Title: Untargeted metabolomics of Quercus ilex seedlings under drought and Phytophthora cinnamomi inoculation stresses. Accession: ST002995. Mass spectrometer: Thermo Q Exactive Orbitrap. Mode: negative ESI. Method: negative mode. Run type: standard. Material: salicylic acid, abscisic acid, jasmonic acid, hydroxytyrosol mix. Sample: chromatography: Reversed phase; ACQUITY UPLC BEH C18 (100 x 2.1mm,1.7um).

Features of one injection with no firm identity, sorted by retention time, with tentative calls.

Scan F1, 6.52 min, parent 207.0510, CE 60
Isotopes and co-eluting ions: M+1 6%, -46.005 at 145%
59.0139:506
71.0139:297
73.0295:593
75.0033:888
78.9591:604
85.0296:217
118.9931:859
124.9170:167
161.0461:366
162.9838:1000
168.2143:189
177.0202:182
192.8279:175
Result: The ion is C7H11O7-. Much of the strong signal is not assigned to this ion.

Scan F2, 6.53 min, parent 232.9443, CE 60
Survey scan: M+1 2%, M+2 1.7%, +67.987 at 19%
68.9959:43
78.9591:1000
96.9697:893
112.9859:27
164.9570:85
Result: Likely inorganic or metal-containing ion.

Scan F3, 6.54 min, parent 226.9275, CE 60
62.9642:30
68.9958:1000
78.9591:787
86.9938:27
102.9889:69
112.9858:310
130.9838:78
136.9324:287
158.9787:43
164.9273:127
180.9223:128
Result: Likely inorganic or metal-containing ion. The spectrum may be mixed.

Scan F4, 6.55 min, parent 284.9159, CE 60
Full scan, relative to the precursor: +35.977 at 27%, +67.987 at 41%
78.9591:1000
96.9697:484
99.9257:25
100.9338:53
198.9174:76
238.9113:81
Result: Likely inorganic or metal-containing ion.

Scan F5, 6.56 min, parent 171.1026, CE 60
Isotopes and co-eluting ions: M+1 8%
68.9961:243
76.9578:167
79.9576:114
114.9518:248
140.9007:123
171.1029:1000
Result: Tentative composition C9H15O3-.

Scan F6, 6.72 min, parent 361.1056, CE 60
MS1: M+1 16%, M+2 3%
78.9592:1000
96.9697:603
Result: Likely formula C15H23O8P ([M-H]-, ion C15H22O8P-).
Peak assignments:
  96.9697 H2O4P-
  78.9592 O3P-

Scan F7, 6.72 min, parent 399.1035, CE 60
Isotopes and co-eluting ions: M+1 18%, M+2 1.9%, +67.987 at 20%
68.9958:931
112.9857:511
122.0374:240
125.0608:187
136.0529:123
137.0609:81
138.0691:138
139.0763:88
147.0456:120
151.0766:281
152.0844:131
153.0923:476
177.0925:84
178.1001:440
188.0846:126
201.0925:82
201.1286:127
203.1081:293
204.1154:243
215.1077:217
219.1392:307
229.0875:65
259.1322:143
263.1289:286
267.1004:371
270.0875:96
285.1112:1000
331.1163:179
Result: Unknown.

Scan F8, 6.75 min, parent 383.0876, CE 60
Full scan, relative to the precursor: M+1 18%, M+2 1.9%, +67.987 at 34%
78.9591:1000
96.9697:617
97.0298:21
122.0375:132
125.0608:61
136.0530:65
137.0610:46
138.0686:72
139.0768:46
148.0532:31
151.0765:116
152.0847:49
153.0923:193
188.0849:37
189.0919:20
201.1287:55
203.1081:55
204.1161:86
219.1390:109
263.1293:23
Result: Likely formula C15H23O8P ([M+Na-2H]-, ion C15H21NaO8P-). Another ion of the same compound would help confirm this.
Peak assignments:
  219.1390 C14H19O2-
  203.1081 C13H15O2-
  201.1287 C14H17O-
  153.0923 C9H13O2-
  151.0765 C9H11O2-
  139.0768 C8H11O2-
  137.0610 C8H9O2-
  125.0608 C7H9O2-
  122.0375 C7H6O2-•
  96.9697 H2O4P-
  78.9591 O3P-

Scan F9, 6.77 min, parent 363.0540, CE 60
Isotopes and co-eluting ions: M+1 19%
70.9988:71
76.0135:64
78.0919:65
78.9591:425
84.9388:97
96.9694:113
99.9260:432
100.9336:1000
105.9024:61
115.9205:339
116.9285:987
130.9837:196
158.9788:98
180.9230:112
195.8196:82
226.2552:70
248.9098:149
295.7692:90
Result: Likely inorganic or metal-containing ion.

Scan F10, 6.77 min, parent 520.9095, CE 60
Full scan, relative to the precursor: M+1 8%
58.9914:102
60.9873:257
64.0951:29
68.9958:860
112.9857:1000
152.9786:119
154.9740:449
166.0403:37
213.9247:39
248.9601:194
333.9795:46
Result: Likely inorganic or metal-containing ion.

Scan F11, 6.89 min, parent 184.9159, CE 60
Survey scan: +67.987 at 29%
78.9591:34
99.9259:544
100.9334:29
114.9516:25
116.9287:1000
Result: Likely inorganic or metal-containing ion.

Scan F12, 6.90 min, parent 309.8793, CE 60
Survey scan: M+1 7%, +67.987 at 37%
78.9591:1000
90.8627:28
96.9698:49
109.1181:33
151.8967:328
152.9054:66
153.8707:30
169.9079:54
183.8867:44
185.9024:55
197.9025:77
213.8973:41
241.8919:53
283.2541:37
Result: Likely inorganic or metal-containing ion.

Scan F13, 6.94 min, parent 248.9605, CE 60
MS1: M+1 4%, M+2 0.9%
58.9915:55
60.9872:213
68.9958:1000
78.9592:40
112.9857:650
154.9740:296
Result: Likely inorganic or metal-containing ion.

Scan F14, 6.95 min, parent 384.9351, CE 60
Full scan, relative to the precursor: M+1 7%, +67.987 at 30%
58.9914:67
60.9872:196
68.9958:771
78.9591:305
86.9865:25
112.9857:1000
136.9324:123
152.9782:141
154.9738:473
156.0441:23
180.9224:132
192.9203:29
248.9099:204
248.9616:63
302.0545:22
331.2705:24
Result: Likely inorganic or metal-containing ion.

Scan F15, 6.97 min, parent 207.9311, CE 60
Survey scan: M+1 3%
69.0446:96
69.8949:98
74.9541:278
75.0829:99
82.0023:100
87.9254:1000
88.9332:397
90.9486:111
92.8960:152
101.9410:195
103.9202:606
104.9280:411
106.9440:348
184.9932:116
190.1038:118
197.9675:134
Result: Likely inorganic or metal-containing ion.

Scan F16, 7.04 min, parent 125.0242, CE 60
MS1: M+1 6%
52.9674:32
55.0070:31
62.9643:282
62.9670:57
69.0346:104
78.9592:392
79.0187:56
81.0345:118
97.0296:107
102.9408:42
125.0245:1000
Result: The ion is C6H5O3-.

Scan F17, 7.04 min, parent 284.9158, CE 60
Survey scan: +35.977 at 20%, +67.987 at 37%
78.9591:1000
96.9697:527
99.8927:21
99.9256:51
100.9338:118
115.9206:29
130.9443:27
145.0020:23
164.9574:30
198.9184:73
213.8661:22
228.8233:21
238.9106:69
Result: Likely inorganic or metal-containing ion.

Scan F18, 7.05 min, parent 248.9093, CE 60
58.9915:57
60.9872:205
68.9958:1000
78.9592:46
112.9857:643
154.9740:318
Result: Likely inorganic or metal-containing ion. The spectrum may be mixed.

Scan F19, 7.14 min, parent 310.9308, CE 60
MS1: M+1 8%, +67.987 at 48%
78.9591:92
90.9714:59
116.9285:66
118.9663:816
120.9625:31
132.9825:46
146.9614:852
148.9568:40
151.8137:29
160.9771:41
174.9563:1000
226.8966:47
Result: Likely inorganic or metal-containing ion.
